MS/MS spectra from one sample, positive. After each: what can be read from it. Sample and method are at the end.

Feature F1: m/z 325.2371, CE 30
62.9575(54)|100.9846(62)|121.1010(100) "C9H13+"|123.0802(77) "C8H11O+"|127.1116(61) "C8H15O+"|
129.8656(55)|137.0961(61) "C9H13O+"|182.9327(53)|307.2256(57) "C19H31O3+"
Assignment: Ion formula probably C19H33O4+. (p = 0.65) The spectrum may be mixed. tR 1.0 min.
Chance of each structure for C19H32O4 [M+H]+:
- CCC=CC(CC)CC1(CC)C=C(CC)C(CC(=O)OC)OO1: 12%
- something else: 88%

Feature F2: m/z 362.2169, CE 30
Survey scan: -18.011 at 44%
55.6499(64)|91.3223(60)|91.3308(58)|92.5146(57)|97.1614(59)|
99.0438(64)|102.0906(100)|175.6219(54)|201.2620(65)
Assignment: Ion formula C17H32NO7+; adduct and structure open. A better scan would help confirm this. tR 1.0 min.

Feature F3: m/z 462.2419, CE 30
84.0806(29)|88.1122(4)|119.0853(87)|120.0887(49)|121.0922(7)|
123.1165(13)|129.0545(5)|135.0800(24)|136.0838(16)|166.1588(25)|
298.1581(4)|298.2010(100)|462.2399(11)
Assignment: Tentative formulas, best first: C24H36N3O4S+, score 0.64. If right, neutral C24H35N3O4S, [M+H]+. Assuming C24H36N3O4S+: fragments: 298.2010 C16H28NO4+, 166.1588 C11H20N+, 135.0800 C9H11O+, 129.0545 C6H9O3+, 123.1165 C9H15+, 119.0853 C9H11+, 88.1122 C5H14N+, 84.0806 C5H10N+. The spectrum may be mixed. tR 1.0 min.

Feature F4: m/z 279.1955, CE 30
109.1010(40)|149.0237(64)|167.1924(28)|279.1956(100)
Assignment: Ion formula C17H27O3+; adduct and structure open. The spectrum may be mixed. tR 1.0 min.

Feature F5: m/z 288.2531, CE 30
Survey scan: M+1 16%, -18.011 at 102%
88.0759(15) "C4H10NO+"|90.0918(11) "C4H12NO+"|99.0809(11) "C6H11O+"|100.1120(16) "C6H14N+"|106.0862(30) "C4H12NO2+"|
118.1223(100) "C6H16NO+"|121.1020(10)|133.0757(26)|134.0798(22)|153.1271(54) "C10H17O+"|
171.1374(14) "C10H19O2+"|181.1591(12)|193.1594(16)|214.1662(9)
Assignment: Ion formula probably C16H34NO3+. (p = 0.71). tR 1.0 min.

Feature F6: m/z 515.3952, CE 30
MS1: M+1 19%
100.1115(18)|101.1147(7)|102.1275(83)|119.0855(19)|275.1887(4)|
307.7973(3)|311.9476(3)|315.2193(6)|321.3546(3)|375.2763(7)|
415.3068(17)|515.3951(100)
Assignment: Tentative formulas, best first: C30H51N4O3+, score 0.71. If right, neutral C30H50N4O3, [M+H]+. Assuming C30H51N4O3+: fragment formulas: 415.3068 C24H39N4O2+, 119.0855 C9H11+, 102.1275 C6H16N+, 100.1115 C6H14N+. tR 1.0 min.

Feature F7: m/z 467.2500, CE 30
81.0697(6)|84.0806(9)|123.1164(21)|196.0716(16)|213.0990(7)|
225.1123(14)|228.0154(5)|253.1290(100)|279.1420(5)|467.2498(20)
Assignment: Fragments with one fitting formula: 123.1164 C9H15+, 84.0806 C5H10N+, 81.0697 C6H9+. Tentative formulas, best first: C22H35N4O7+, score 0.23. tR 1.0 min.

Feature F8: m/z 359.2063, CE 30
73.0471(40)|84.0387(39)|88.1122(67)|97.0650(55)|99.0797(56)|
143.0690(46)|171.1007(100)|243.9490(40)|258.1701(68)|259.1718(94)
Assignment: Ion formula probably C18H31O7+. Another ion of the same compound would help confirm this. The spectrum may be mixed. tR 1.0 min.

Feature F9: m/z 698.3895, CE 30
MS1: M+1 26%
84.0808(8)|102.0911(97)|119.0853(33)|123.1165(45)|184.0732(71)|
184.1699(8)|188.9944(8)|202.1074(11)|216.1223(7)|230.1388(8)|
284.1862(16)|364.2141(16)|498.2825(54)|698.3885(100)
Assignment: Fragments with one fitting formula: 123.1165 C9H15+, 119.0853 C9H11+, 102.0911 C5H12NO+, 84.0808 C5H10N+. tR 1.0 min.

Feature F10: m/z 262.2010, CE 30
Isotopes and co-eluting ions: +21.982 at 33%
55.9817(14)|57.0698(21) "C4H9+"|59.0492(31) "C3H7O+"|84.0805(100) "C5H10N+"|99.0807(15) "C6H11O+"|
102.0912(26) "C5H12NO+"|144.1024(15) "C7H14NO2+"|162.1120(93) "C7H16NO3+"|201.9003(13)
Assignment: Ion formula probably C13H28NO4+. (p = 0.81). tR 1.0 min.

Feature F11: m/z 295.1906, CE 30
86.9536(4)|95.0851(6) "C7H11+"|109.1014(4) "C8H13+"|123.0802(6) "C8H11O+"|123.1165(7) "C9H15+"|
127.0400(4)|133.0648(42) "C9H9O+"|149.0231(100) "C8H5O3+"|295.1882(18) "C17H27O4+ precursor"
Assignment: Ion formula probably C17H27O4+. A better scan would help confirm this. (p = 0.73) The spectrum may be mixed. tR 1.0 min.

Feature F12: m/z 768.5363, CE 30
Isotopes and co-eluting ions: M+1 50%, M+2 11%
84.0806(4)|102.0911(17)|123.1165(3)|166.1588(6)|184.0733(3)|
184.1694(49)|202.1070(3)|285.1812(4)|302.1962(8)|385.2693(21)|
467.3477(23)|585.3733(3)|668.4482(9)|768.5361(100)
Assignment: Fragments with one fitting formula: 166.1588 C11H20N+, 123.1165 C9H15+, 102.0911 C5H12NO+, 84.0806 C5H10N+. tR 1.0 min.

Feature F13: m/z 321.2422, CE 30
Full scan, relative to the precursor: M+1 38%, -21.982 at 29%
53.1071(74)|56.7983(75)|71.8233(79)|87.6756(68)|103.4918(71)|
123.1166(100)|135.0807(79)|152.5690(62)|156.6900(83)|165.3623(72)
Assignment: Ion formula C20H33O3+; adduct and structure open. A better scan would help confirm this. Much of the strong signal is not assigned to this ion. tR 1.0 min.

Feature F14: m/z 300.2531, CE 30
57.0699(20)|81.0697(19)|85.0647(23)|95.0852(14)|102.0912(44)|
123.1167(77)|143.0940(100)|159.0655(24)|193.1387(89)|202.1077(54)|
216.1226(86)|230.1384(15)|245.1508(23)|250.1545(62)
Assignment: Ion formula probably C17H34NO3+. A better scan would help confirm this. Much of the strong signal is not assigned to this ion. The spectrum may be mixed. tR 1.0 min.

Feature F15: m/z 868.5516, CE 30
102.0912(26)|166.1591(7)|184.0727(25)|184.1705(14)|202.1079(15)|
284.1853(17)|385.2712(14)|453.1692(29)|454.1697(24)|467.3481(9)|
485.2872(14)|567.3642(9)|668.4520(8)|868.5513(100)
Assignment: Fragments with one fitting formula: 166.1591 C11H20N+, 102.0912 C5H12NO+. The spectrum may be mixed. tR 1.0 min.

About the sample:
Species: Caenorhabditis elegans
Acquired on: Thermo Orbitrap ID-X Tribrid
Method: positive mode lipidomics, C18
Time: day 1 adult
Medium: NGM plates with OP50, 51 mM NaCl
Material: whole worms (day 1 adults)
Genotype: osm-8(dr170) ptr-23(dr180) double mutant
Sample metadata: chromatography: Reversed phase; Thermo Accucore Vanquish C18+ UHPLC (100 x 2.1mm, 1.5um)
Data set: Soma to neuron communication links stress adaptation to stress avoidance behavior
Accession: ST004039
